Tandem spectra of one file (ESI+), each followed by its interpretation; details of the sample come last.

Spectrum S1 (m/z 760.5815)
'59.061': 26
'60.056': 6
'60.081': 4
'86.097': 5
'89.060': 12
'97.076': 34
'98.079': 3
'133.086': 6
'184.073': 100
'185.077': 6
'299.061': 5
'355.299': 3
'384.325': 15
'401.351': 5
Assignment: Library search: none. Formula: undetermined. By mass alone: 97.076 C5H9N2+, 89.060 C4H9O2+, 59.061 C2H7N2+. The spectrum may be mixed. tR 859 s. Energy setting: 30.

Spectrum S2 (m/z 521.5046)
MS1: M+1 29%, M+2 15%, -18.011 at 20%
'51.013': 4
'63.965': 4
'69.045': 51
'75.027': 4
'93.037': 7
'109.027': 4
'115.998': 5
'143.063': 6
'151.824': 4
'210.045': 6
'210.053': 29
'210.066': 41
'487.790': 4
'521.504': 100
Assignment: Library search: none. Formula: undetermined. By mass alone: 69.045 C3H5N2+. tR 859 s. Energy setting: 30.

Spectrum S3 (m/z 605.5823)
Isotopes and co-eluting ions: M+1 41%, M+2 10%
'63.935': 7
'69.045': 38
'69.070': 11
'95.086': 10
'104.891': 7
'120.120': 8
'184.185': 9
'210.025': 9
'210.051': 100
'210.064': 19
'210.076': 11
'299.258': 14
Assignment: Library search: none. Formula: undetermined. By mass alone: 95.086 C7H11+, 69.070 C5H9+, 69.045 C3H5N2+. tR 859 s. Energy setting: 30.

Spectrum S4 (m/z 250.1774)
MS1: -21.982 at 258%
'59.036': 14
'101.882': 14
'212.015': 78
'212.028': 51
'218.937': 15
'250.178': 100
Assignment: Composition C13H25NNaO2+; not identified further. Another ion of the same compound would help confirm this. Much of the strong signal is not assigned to this ion. tR 860 s. Energy setting: 30.

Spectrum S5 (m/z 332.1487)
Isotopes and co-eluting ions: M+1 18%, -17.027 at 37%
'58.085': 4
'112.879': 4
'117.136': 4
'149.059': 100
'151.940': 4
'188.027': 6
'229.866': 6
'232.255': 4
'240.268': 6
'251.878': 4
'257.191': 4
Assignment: Best ion formula, uncertain: C18H22NO5+. Estimated probability 0.77. tR 860 s. Energy setting: 30.

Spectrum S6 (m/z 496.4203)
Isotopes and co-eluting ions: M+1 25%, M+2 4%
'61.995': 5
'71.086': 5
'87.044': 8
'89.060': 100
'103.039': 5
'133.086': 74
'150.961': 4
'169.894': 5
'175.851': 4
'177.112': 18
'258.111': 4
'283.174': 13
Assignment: Assigned ions: 103.039 C4H7O3+, 87.044 C4H7O2+, 71.086 C5H11+. Likely formula C26H54O7 ([M+NH4]+, ion C26H58NO7+). Class: Organooxygen compounds. Estimated probability 0.90. tR 861 s. Energy setting: 30.
Structure candidates for C26H54O7 [M+NH4]+, most likely first: 3,6,9,12,15,18-Hexaoxadotriacontan-1-ol, CCCCCCCCCCCCCCOCCOCCOCCOCCOCCOCCO: 30%; CCCCCCCCCCCCC(C)OCCOCCOCCOCCOCCOCCO (in silico): 7%; other: 63%

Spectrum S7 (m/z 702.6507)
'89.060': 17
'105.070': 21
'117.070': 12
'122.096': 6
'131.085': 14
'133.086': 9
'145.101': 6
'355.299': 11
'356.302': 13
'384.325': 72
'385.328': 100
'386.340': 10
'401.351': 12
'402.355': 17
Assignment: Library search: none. Formula: undetermined. By mass alone: 131.085 C10H11+, 105.070 C8H9+, 89.060 C4H9O2+. Commonly read as 89.060 (polyethylene glycol unit), though other structures fit. The spectrum may be mixed. tR 861 s. Energy setting: 30.

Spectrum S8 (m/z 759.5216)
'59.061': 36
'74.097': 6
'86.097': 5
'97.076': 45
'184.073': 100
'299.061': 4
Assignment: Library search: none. Formula: undetermined. By mass alone: 97.076 C5H9N2+, 86.097 C5H12N+, 74.097 C4H12N+. The spectrum may be mixed. tR 861 s. Energy setting: 30.

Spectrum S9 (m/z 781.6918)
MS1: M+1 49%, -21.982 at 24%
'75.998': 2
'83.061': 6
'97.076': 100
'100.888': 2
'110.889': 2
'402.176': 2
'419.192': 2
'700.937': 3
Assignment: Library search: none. Formula: undetermined. By mass alone: 97.076 C5H9N2+, 83.061 C4H7N2+. tR 861 s. Energy setting: 30.

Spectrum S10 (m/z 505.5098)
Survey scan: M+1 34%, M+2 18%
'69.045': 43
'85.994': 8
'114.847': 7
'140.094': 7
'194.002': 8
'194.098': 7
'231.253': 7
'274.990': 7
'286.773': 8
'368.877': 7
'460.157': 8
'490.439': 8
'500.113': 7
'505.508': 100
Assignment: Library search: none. Formula: undetermined. By mass alone: 69.045 C3H5N2+. tR 861 s. Energy setting: 30.

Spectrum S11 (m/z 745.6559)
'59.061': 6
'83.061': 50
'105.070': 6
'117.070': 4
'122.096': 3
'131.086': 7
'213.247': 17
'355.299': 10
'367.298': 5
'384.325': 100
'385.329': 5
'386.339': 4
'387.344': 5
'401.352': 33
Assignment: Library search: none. Formula: undetermined. By mass alone: 131.086 C10H11+, 105.070 C8H9+, 83.061 C4H7N2+. tR 862 s. Energy setting: 30.

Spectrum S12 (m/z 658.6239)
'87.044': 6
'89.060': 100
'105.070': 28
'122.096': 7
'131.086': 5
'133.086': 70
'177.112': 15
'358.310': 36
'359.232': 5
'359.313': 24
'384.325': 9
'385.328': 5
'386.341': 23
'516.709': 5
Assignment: Best ion formula, uncertain: C42H80N3O2+. Another ion of the same compound would help confirm this. Estimated probability 0.89. The spectrum may be mixed. tR 862 s. Energy setting: 30.

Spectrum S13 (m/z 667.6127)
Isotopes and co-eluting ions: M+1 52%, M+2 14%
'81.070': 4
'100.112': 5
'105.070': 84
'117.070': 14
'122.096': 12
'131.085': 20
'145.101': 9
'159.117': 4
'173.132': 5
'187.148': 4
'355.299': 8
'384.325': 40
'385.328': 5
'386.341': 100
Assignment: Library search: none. Formula: undetermined. By mass alone: 131.085 C10H11+, 117.070 C9H9+, 105.070 C8H9+. tR 863 s. Energy setting: 30.

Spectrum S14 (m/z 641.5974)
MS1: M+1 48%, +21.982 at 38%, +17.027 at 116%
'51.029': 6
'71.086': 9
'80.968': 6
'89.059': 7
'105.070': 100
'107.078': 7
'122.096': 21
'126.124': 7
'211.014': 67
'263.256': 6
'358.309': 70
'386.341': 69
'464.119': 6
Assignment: Fragments: 386.341 C26H44NO+, 105.070 C8H9+. Likely formula C42H76N2O2 ([M+H]+, ion C42H77N2O2+). Estimated probability 0.87. tR 863 s. Energy setting: 30.
Structure candidates for C42H76N2O2 [M+H]+, most likely first: CCCCCCCCCCCCCCCCCC(=O)NCc1cccc(CNC(=O)CCCCCCCCCCCCCCC)c1 (in silico): 21%; other: 79%

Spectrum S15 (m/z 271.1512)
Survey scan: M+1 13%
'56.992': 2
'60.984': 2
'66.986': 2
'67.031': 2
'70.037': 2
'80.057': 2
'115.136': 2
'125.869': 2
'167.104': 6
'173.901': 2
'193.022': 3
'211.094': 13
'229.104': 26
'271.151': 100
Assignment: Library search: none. Formula: undetermined. Neutral losses: C3H6 to 229.104. tR 864 s. Energy setting: 30.

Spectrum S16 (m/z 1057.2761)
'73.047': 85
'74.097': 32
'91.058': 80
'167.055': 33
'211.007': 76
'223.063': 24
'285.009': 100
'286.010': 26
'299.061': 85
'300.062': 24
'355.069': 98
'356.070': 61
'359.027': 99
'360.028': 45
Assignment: Reads as siloxane background ion. Estimated probability 0.95. tR 865 s. Energy setting: 30.

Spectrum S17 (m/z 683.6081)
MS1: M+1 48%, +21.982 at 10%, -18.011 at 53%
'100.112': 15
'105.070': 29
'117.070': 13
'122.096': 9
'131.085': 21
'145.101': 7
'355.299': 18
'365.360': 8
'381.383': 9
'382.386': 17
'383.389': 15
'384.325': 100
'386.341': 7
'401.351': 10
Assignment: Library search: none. Formula: undetermined. By mass alone: 131.085 C10H11+, 105.070 C8H9+, 100.112 C6H14N+. tR 865 s. Energy setting: 30.

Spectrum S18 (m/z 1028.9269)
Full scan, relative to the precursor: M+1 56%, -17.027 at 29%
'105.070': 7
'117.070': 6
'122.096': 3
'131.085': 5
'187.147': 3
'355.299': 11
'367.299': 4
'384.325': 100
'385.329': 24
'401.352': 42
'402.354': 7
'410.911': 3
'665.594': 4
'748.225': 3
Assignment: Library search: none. Formula: undetermined. By mass alone: 117.070 C9H9+, 105.070 C8H9+. tR 865 s. Energy setting: 30.

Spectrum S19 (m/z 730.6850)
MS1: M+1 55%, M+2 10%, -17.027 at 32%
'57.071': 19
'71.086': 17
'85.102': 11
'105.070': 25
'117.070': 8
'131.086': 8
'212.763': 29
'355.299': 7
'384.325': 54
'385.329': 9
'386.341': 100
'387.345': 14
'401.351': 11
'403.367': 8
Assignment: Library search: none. Formula: undetermined. By mass alone: 105.070 C8H9+, 85.102 C6H13+, 71.086 C5H11+. tR 865 s. Energy setting: 30.

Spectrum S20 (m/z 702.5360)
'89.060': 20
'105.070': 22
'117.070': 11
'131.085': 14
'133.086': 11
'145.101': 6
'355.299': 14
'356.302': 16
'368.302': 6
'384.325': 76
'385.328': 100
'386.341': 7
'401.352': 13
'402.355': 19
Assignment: Best ion formula, uncertain: C35H76NO12+. The call may need more than this one scan. The spectrum may be mixed. tR 866 s. Energy setting: 30.

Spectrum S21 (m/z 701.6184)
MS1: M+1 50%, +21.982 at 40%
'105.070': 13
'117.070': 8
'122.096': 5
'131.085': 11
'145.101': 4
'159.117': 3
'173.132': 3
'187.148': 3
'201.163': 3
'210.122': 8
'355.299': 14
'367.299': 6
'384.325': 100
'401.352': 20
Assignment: Main product ions: 355.299 C25H39O+, 131.085 C10H11+, 122.096 C8H12N+, 117.070 C9H9+, 105.070 C8H9+. Best ion formula, uncertain: C44H81N2O4+. Class: Fatty Acyls. Estimated probability 0.67. tR 866 s. Energy setting: 30.
Structure candidates for C44H80N2O4 [M+H]+, most likely first: CCCCCCC(O)CCCCCCCCCCC(=O)NCc1cccc(CNC(=O)CCCCCCCCCCC(O)CCCCCC)c1: 51%; other: 49%

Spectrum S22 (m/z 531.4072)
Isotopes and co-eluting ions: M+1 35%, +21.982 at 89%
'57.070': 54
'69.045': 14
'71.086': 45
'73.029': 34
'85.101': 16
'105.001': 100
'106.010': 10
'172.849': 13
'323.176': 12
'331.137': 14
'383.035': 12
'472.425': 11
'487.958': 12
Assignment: Peaks explained: 105.001 C3H5O2S+, 85.101 C6H13+, 73.029 C3H5O2+, 71.086 C5H11+, 57.070 C4H9+. Best ion formula, uncertain: C30H59O5S+. Estimated probability 0.66. tR 866 s. Energy setting: 30.
Structure candidates for C30H58O5S [M+H]+, most likely first: Didodecyl 3,3'-sulphinylbispropionate, CCCCCCCCCCCCOC(=O)CC[S+]([O-])CCC(=O)OCCCCCCCCCCCC: 14%; CCCCCCCCCCCCOC(=O)CCSCCC(=O)OCCCCCCCCCCCCO (in silico): 3%; other: 83%

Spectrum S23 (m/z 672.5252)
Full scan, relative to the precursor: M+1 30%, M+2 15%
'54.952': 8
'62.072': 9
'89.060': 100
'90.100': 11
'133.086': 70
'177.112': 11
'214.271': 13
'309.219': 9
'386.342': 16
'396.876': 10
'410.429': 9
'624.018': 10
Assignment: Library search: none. Formula: undetermined. By mass alone: 133.086 C6H13O3+, 89.060 C4H9O2+. Commonly read as 133.086 (polyethylene glycol unit), 89.060 (polyethylene glycol unit), though other structures fit. tR 867 s. Energy setting: 30.

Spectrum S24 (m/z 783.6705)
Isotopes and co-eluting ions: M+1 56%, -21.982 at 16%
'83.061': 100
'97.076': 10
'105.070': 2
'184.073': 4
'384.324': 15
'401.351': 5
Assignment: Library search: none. Formula: undetermined. By mass alone: 97.076 C5H9N2+, 83.061 C4H7N2+. tR 867 s. Energy setting: 30.

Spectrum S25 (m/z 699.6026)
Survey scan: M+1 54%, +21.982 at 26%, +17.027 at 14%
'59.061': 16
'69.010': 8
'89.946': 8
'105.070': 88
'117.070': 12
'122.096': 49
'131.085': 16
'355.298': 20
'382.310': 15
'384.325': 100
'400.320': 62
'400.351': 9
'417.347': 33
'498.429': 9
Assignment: Fragments: 417.347 C26H45N2O2+, 122.096 C8H12N+, 105.070 C8H9+. Best ion formula, uncertain: C44H79N2O4+. Estimated probability 0.64. tR 868 s. Energy setting: 30.
Structure candidates for C44H78N2O4 [M+H]+, most likely first: CCCCCCC(O)CC=CCCCCCCCC(=O)NCc1cccc(CNC(=O)CCCCCCCCCCC(O)CCCCCC)c1 (in silico): 15%; other: 85%

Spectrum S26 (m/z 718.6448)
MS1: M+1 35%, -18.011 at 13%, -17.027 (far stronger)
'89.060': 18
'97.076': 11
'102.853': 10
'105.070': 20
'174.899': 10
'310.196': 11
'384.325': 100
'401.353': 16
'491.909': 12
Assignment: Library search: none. Tentative formulas, best first: C44H84N3O4+, score 0.24. By mass alone: 105.070 C8H9+, 97.076 C5H9N2+, 89.060 C4H9O2+. Commonly read as 89.060 (polyethylene glycol unit), though other structures fit. tR 868 s. Energy setting: 30.

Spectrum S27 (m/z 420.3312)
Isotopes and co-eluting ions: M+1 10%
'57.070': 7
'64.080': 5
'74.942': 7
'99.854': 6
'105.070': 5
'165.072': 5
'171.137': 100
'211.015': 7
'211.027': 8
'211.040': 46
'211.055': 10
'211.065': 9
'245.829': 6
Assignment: Fragment formulas: 171.137 C10H19O2+, 105.070 C8H9+, 57.070 C4H9+. Likely Triethylene glycol bis(2-ethylhexanoate), CCCCC(CC)C(=O)OCCOCCOCCOC(=O)C(CC)CCCC or a close isomer (C22H42O6, [M+NH4]+). Estimated probability 0.73. tR 868 s. Energy setting: 30.
Structure candidates for C22H42O6 [M+NH4]+, most likely first: Triethylene glycol bis(2-ethylhexanoate), CCCCC(CC)C(=O)OCCOCCOCCOC(=O)C(CC)CCCC: 25%; 2-[2-(2-octanoyloxyethoxy)ethoxy]ethyl octanoate, CCCCCCCC(=O)OCCOCCOCCOC(=O)CCCCCCC: 3%; CCCC(CCC)C(=O)OCCOCCOCCOC(=O)C(CCC)CCC (in silico): 3%; other: 69%

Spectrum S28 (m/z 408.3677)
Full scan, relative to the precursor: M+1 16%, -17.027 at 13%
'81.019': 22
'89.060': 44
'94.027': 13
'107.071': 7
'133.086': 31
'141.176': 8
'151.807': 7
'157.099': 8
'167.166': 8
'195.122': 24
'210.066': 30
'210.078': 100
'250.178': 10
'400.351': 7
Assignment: Likely formula C22H46O5 ([M+NH4]+, ion C22H50NO5+). A better scan would help confirm this. Estimated probability 0.79. tR 869 s. Energy setting: 30.
Structure candidates for C22H46O5 [M+NH4]+, most likely first: 2-[2-[2-(2-tetradecoxyethoxy)ethoxy]ethoxy]ethanol, CCCCCCCCCCCCCCOCCOCCOCCOCCO: 24%; other: 76%

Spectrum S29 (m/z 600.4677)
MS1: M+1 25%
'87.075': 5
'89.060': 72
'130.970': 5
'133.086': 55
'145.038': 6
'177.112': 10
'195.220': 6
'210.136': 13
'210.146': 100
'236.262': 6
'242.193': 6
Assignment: Assigned ions: 177.112 C8H17O4+, 133.086 C6H13O3+, 89.060 C4H9O2+. Composition C30H66NO10+; not identified further. Estimated probability 1.00. tR 869 s. Energy setting: 30.

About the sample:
Mass spectrometer: Thermo Q Exactive HF-X Orbitrap
Run details: method: reversed phase C30, polarity switching; run type: pooled QC; material: Blood (plasma); chromatography: Reversed phase; Thermo Accucore C30 (150 x 2.1 mm, 2.6 µm); sample source: Plasma VLDL Fraction; sec fraction: QC Pool
Title: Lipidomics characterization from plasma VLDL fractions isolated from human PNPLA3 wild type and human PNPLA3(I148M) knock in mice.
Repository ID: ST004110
